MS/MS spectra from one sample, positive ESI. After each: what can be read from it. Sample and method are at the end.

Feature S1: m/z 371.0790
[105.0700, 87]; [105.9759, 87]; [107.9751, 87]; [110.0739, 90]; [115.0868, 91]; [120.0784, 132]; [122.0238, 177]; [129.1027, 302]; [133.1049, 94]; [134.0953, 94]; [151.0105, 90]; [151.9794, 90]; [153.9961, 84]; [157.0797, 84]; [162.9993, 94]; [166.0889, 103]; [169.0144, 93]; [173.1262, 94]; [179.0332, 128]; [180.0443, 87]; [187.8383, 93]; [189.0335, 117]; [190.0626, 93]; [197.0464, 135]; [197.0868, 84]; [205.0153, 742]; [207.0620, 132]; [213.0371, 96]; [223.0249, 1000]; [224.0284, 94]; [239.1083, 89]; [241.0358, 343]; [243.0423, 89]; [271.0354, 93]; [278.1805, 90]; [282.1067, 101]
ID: Low-mass fragments fit 129.1027 C6H13N2O+, 115.0868 C5H11N2O+, 105.0700 C8H9+. Formula: undetermined. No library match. tR 3.4 min.

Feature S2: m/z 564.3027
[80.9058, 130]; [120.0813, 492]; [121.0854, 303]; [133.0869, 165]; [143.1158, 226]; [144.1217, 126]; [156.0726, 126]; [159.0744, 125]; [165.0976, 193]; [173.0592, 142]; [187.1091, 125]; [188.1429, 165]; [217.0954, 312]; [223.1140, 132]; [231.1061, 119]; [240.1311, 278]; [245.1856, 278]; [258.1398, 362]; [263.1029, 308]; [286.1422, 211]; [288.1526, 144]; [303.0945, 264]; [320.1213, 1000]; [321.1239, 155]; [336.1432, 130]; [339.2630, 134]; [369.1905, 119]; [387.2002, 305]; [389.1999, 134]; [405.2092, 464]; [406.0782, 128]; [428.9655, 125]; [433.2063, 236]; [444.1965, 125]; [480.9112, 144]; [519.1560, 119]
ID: Ion formula probably C27H42N5O8+. This scan alone may not settle the call. tR 4.3 min.
Peaks:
444.1965 C22H28N4O6+•
433.2063 C21H29N4O6+
389.1999 C16H29N4O7+
339.2630 C19H35N2O3+
336.1432 C17H22NO6+
320.1213 C15H18N3O5+
288.1526 C12H22N3O5+
286.1422 C17H20NO3+
263.1029 C13H15N2O4+
258.1398 C6H20N5O6+
245.1856 C12H25N2O3+
217.0954 C12H13N2O2+
188.1429 C13H18N+
187.1091 C11H13N3+•
173.0592 C11H9O2+
165.0976 C4H13N4O3+
121.0854 C5H13O3+
120.0813 C8H10N+

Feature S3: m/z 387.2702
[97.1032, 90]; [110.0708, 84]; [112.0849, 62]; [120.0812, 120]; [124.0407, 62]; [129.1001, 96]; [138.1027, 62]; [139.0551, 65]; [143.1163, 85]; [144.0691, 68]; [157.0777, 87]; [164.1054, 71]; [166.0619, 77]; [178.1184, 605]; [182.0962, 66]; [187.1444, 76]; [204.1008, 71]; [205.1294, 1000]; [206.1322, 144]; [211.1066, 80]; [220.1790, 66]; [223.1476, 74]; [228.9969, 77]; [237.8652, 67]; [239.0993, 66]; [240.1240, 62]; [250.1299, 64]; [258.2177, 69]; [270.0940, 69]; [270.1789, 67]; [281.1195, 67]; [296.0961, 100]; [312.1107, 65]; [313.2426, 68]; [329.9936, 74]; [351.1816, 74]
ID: Composition C20H36N4NaO2+; not identified further. This scan alone may not settle the call. tR 4.0 min.
Peaks:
223.1476 C17H19+
205.1294 C10H18N2NaO+
204.1008 C12H14NO2+
182.0962 C13H12N+
164.1054 C10H14NO+
143.1163 C7H15N2O+
138.1027 C7H12N3+
120.0812 C8H10N+
112.0849 C3H11N3Na+
110.0708 C5H8N3+

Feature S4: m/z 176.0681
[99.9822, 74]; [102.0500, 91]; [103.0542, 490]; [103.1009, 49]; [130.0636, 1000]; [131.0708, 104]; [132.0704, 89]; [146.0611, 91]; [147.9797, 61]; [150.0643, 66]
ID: Ion C10H10NO2+, likely [M+H]+ of C10H9NO2; structure open. This scan alone may not settle the call. tR 3.8 min.
Peaks:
130.0636 C9H8N+
103.0542 C8H7+

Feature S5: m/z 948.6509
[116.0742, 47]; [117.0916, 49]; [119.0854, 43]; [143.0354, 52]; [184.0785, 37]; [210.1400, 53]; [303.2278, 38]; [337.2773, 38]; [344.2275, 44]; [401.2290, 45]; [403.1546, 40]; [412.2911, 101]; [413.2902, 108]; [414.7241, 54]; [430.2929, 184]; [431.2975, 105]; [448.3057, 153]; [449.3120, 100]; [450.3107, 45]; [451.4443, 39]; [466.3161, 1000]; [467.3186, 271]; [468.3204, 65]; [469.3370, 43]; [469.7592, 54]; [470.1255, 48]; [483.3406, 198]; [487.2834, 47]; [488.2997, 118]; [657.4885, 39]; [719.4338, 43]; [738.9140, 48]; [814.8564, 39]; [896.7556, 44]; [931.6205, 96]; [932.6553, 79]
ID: Ion formula probably C52H90N3O12+. This ion alone may not settle the call. tR 5.2 min.
Peaks:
931.6205 C52H87N2O12+
719.4338 C40H63O11+
488.2997 C28H42NO6+
483.3406 C26H47N2O6+
469.3370 C23H49O9+
466.3161 C26H44NO6+
448.3057 C26H42NO5+
431.2975 C23H43O7+
430.2929 C26H40NO4+
413.2902 C23H41O6+
119.0854 C9H11+
117.0916 C6H13O2+

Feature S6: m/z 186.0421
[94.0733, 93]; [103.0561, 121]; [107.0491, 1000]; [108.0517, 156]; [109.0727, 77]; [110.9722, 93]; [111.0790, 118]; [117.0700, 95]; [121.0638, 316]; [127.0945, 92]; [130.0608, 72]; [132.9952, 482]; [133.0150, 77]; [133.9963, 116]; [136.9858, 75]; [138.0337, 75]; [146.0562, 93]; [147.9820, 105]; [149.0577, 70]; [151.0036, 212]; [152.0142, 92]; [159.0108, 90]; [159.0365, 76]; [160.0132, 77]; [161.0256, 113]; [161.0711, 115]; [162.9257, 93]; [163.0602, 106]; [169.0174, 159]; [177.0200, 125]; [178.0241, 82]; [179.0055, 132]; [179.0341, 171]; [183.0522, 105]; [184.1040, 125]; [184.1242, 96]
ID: Ion formula probably C7H9ClN3O+. Some main peaks are unassigned, so the spectrum may be mixed. tR 3.4 min.

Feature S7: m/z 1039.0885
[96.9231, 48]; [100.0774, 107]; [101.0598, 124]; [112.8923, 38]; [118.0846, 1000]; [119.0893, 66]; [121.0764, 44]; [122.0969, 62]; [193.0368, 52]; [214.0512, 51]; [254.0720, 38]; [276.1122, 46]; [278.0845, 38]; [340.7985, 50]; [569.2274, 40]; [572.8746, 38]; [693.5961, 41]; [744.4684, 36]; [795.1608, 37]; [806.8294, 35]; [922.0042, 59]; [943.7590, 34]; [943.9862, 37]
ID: Low-mass fragments fit 122.0969 C8H12N+, 101.0598 C5H9O2+. Formula: undetermined. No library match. tR 1.0 min.

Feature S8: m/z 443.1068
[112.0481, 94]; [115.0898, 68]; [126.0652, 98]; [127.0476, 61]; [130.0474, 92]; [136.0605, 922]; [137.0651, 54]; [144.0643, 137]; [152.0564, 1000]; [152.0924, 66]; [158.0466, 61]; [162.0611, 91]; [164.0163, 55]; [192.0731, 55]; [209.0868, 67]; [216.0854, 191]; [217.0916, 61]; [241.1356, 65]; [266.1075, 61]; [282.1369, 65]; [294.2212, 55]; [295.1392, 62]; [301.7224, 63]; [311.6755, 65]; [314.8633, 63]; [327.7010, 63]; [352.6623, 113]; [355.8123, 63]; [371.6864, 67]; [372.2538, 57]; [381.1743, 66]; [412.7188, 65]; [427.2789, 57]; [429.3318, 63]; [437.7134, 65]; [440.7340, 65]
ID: Low-mass fragments fit 126.0652 C5H8N3O+. Formula: undetermined. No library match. tR 3.2 min.

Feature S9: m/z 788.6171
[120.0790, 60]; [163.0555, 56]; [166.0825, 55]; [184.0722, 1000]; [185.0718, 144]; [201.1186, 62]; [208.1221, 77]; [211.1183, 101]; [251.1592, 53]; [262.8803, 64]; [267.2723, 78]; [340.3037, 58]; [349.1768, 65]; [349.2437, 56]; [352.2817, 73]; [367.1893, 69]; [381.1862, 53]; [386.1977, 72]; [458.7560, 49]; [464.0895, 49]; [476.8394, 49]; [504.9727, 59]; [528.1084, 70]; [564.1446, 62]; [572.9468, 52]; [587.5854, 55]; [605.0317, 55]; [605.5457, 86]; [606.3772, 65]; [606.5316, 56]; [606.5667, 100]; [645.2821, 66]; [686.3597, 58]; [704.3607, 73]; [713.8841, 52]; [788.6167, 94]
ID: Tentatively the lipid PC 36:1 (C44H86NO8P, [M+H]+). This scan alone may not settle the call. tR 5.3 min.
Peaks:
788.6167 C44H87NO8P+ (precursor)
605.5457 C39H73O4+
352.2817 C21H38NO3+
184.0722 C5H15NO4P+

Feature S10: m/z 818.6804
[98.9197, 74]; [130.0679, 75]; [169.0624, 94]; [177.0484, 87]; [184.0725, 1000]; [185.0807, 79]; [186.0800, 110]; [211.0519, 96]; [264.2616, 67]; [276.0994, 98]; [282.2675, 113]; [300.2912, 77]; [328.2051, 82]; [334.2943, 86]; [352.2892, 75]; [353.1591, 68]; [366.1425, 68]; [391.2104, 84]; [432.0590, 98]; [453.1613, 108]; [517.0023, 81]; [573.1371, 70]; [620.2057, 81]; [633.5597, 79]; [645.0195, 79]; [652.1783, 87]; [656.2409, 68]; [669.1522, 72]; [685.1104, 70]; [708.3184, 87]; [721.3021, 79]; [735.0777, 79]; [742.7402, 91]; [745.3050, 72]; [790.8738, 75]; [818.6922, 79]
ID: Tentatively the lipid PC O-38:2 (C46H90NO7P, [M+NH4]+). The selected precursor is its M+1 isotope peak. tR 5.3 min.

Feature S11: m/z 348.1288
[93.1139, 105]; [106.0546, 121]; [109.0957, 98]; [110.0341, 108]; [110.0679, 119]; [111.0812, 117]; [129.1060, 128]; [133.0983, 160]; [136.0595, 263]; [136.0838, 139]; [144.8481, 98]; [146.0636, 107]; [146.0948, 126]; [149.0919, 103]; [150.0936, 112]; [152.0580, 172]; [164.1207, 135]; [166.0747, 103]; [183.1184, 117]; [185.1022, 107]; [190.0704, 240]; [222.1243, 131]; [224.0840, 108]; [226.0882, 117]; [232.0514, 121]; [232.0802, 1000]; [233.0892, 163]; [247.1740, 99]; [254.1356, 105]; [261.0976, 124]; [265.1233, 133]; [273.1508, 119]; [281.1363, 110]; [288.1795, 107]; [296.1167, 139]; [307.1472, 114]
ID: Formula: undetermined. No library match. tR 3.2 min.

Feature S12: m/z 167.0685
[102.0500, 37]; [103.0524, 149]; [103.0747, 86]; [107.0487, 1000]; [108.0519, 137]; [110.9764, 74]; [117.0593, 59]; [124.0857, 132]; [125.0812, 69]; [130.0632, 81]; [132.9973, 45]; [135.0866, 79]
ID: Ion formula probably C9H11O3+. This scan alone may not settle the call. tR 3.3 min.
Chance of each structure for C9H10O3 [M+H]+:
33% 3-(4-hydroxyphenyl)propionic acid, O=C(O)CCc1ccc(O)cc1
4% 3-(2-hydroxyphenyl)propanoate, O=C(O)CCc1ccccc1O
3% 3-(3-Hydroxyphenyl)propionic acid, O=C(O)CCc1cccc(O)c1
60% not listed
Peaks:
107.0487 C7H7O+

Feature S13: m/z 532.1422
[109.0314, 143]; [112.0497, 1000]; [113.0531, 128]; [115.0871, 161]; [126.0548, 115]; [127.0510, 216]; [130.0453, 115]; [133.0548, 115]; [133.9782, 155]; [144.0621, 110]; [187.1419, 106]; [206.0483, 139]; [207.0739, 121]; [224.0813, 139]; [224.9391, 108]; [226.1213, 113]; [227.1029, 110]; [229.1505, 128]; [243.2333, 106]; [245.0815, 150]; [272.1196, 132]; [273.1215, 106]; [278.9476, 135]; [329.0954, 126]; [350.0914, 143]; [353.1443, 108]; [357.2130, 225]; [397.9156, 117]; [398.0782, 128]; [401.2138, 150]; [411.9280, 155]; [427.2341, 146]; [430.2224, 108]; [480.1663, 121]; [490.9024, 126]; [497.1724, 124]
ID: Ion formula probably C19H27N5O11P+. tR 2.7 min.
Chance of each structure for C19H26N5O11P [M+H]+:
45% Cc1cn(C2CC(OP(=O)(O)OCC3OC(n4ccc(N)nc4=O)CC3O)C(CO)O2)c(=O)[nH]c1=O
55% not listed
Peaks:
398.0782 C18H15N4O5P+•
329.0954 C13H17N2O8+
127.0510 C3H12O3P+
126.0548 C6H8NO2+
115.0871 C5H11N2O+
112.0497 C4H6N3O+

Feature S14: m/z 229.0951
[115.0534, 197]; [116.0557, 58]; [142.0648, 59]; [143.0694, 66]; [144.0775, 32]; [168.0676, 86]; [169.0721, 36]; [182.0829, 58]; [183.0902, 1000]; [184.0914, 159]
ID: Tentatively CC1=NC(C(=O)O)Cc2c1[nH]c1ccccc21 (C13H12N2O2, [M+H]+). tR 3.4 min.
Chance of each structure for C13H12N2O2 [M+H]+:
70% CC1=NC(C(=O)O)Cc2c1[nH]c1ccccc21
30% not listed
Peaks:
183.0902 C12H11N2+
142.0648 C10H8N+
115.0534 C9H7+

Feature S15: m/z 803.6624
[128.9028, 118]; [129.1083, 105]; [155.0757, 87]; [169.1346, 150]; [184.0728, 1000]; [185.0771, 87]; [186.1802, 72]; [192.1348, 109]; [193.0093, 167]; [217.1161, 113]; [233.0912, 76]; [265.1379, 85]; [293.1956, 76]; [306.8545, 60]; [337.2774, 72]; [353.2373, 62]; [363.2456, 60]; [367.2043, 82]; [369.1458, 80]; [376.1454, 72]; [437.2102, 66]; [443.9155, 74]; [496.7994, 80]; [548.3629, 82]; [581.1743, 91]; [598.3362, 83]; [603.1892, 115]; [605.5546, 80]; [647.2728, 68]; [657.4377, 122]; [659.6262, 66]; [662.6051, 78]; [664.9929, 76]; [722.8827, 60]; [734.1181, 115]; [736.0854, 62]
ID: Ion formula probably C45H92N2O7P+. tR 5.5 min.
Peaks:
662.6051 C42H80NO4+
217.1161 C9H17N2O4+
184.0728 C5H15NO4P+

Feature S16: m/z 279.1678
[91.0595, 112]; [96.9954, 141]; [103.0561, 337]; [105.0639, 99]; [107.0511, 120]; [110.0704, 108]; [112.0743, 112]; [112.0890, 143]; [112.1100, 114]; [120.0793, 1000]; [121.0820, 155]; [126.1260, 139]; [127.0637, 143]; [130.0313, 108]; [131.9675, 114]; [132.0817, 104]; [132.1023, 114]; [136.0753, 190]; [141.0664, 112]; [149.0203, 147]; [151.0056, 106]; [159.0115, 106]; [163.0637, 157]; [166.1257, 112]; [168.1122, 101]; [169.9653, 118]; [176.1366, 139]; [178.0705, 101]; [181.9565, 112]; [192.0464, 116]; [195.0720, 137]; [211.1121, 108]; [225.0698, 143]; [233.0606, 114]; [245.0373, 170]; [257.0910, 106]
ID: Ion formula probably C15H23N2O3+. This scan alone may not settle the call. Some main peaks are unassigned, so the spectrum may be mixed. tR 3.4 min.

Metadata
Organism: Homo sapiens
Instrument: maXis
Clinical group: cystic fibrosis
Material: cystic fibrosis sputum
Treatment: culture in medium at set pH
Dose: pH 7
Dataset: WinCF pH Experiment Dec 2015
